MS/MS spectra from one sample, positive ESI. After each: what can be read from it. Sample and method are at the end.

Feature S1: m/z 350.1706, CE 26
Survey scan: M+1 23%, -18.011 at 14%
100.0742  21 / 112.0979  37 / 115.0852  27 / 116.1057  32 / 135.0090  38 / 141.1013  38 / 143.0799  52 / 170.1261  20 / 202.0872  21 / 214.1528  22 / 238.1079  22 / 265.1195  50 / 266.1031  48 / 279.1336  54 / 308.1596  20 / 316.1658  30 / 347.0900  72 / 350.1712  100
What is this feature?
Neutral losses: C2H2O to 308.1596. Fragments with one fitting formula: 143.0799 C6H11N2O2+, 141.1013 C7H13N2O+, 115.0852 C5H11N2O+. No formula scored well. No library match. tR 825 s.

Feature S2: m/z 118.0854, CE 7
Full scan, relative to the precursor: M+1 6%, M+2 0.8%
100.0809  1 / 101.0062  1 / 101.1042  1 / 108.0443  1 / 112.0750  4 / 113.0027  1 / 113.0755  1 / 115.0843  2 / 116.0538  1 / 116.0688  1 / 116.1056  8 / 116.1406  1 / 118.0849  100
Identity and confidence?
Composition C5H12NO2+; not identified further. tR 809 s.

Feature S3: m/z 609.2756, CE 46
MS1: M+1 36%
114.0903  23 = C6H12NO+ / 115.0858  12 = C5H11N2O+ / 126.0768  8 / 127.0850  8 = C6H11N2O+ / 135.0085  13 / 143.0786  31 / 155.0800  12 = C7H11N2O2+ / 174.0894  100 = C11H12NO+ / 177.0300  10 / 195.0626  100 = C10H11O4+ / 212.1366  8 / 231.0394  12 = C11H7N2O4+ / 236.1246  20 / 238.1074  10 = C15H14N2O+• / 266.1031  14 = C16H14N2O2+• / 307.1627  9 = C16H23N2O4+ / 365.1794  9 = C16H29O9+ / 395.1927  8 = C23H27N2O4+
Identity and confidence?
Tentatively Reserpine, COC(=O)C1C2CC3c4[nH]c5cc(OC)ccc5c4CCN3CC2CC(OC(=O)c2cc(OC)c(OC)c(OC)c2)C1OC (C33H40N2O9, [M+H]+). Confidence 0.61. tR 844 s.
Chance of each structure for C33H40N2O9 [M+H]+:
  Reserpine, COC(=O)C1C2CC3c4[nH]c5cc(OC)ccc5c4CCN3CC2CC(OC(=O)c2cc(OC)c(OC)c(OC)c2)C1OC (61%)
  Methoserpidine, COC(=O)C1C2CC3c4[nH]c5ccc(OC)cc5c4CCN3CC2CC(OC(=O)c2cc(OC)c(OC)c(OC)c2)C1OC (12%)
  something else (27%)

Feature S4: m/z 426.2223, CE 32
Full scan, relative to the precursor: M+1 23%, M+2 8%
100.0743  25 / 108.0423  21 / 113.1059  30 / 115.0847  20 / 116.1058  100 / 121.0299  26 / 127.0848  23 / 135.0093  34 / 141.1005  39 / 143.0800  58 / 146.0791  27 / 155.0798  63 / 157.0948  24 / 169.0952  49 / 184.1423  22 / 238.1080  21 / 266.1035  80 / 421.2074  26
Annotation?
Fragments with one fitting formula: 146.0791 C6H12NO3+, 143.0800 C6H11N2O2+, 115.0847 C5H11N2O+, 113.1059 C6H13N2+. No formula scored well. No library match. tR 803 s.

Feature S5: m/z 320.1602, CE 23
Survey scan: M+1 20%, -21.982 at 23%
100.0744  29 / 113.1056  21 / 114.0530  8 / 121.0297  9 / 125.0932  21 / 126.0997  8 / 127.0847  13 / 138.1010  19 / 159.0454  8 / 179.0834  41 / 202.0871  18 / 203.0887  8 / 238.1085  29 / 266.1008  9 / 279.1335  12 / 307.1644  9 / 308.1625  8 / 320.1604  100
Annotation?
Fragments with one fitting formula: 138.1010 C7H12N3+, 113.1056 C6H13N2+. Ranked ion formulas (unconfirmed): C13H26N3O4S+ (77% of fragment height). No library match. tR 810 s.

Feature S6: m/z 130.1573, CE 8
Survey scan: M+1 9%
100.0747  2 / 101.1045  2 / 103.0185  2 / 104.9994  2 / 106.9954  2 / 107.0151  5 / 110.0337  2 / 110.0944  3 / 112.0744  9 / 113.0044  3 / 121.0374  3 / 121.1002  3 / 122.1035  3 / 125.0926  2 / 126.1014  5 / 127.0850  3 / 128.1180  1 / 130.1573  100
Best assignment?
No formula scored well. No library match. tR 829 s.

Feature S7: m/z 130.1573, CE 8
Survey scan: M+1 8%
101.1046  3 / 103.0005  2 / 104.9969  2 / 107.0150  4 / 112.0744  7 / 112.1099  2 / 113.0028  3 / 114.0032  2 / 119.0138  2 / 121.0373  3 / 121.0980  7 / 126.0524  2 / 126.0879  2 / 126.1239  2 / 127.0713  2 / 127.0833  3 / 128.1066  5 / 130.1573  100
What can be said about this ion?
No formula scored well. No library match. tR 855 s.

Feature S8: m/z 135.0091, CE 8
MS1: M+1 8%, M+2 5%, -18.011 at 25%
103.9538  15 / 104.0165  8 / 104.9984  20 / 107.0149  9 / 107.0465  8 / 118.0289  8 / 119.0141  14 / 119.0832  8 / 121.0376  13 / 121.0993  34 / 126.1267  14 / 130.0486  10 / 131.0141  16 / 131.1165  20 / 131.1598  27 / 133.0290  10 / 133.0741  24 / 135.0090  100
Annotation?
Neutral losses: CO to 107.0149, CH2O to 104.9984. No formula scored well. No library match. tR 827 s.

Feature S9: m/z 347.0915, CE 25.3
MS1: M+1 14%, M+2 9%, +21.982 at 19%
100.0743  28 = C5H10NO+ / 112.0986  31 / 116.1053  25 = C6H14NO+ / 121.0303  25 = C4H9O2S+ / 127.0843  26 / 135.0094  39 = C4H7O3S+ / 141.1005  46 = C7H13N2O+ / 143.0803  51 = C6H11N2O2+ / 202.0866  31 / 214.1524  29 / 221.0925  26 = C8H17N2O3S+ / 238.1075  52 = C9H20NO4S+ / 239.1029  28 = C8H19N2O4S+ / 265.1184  87 = C10H21N2O4S+ (loss of H2O3S) / 266.1031  70 = C10H20NO5S+ (loss of H3NO2S) / 279.1343  48 / 316.1656  34 / 347.0912  100 = precursor
Identity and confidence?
Likely formula C10H22N2O7S2 ([M+H]+, ion C10H23N2O7S2+). This scan alone may not settle the call. Confidence 0.77. tR 827 s.

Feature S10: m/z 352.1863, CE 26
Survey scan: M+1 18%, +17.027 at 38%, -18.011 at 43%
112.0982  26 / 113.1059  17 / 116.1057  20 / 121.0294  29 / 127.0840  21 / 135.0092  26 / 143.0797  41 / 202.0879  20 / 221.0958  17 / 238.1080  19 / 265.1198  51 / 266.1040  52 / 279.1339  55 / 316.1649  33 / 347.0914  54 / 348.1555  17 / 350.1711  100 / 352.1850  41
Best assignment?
Neutral losses: 2 H2O to 316.1649. Fragments with one fitting formula: 143.0797 C6H11N2O2+, 113.1059 C6H13N2+. No formula scored well. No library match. tR 818 s.

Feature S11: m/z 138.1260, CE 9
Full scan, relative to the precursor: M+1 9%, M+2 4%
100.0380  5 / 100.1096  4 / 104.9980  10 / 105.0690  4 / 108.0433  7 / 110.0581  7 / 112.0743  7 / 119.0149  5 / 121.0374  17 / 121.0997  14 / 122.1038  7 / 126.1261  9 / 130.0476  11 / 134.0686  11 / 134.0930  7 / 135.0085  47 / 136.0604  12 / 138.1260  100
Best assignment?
Neutral losses: NH3 to 121.0997. Fragments with one fitting formula: 121.0997 C9H13+. No formula scored well. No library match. tR 819 s.

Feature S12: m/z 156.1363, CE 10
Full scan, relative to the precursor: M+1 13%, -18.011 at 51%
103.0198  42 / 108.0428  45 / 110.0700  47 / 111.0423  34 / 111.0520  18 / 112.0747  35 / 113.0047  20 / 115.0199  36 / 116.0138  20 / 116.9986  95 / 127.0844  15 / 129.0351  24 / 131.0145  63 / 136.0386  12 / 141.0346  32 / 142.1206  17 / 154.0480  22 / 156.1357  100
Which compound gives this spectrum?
No formula scored well. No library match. tR 818 s.

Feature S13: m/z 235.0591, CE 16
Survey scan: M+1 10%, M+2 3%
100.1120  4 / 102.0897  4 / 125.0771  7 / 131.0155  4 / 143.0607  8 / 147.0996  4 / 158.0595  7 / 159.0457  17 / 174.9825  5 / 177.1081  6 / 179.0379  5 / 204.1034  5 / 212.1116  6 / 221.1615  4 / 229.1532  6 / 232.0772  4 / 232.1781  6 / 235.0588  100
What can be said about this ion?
No formula scored well. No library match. tR 855 s.

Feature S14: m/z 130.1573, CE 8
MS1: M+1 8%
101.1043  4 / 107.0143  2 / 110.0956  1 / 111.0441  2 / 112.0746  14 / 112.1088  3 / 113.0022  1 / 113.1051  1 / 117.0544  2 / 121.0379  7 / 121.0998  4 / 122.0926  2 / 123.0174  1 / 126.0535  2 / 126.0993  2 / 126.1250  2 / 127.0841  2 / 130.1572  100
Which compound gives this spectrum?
No formula scored well. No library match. tR 796 s.

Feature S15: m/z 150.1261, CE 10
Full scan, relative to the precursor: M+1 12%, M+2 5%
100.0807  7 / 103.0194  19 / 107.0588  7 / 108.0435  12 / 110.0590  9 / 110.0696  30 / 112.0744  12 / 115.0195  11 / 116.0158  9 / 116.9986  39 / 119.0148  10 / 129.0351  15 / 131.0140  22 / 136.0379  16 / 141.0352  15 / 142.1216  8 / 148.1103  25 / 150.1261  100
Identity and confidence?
Fragments with one fitting formula: 148.1103 C10H14N+. No formula scored well. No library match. tR 818 s.

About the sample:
Organism or sample type: Homo sapiens
Mass spectrometer: Agilent 6550 QTOF
Method: HILIC positive mode
Material: follicular fluid
This injection: sample source: Follicular fluid; fertility status: Control
Dataset: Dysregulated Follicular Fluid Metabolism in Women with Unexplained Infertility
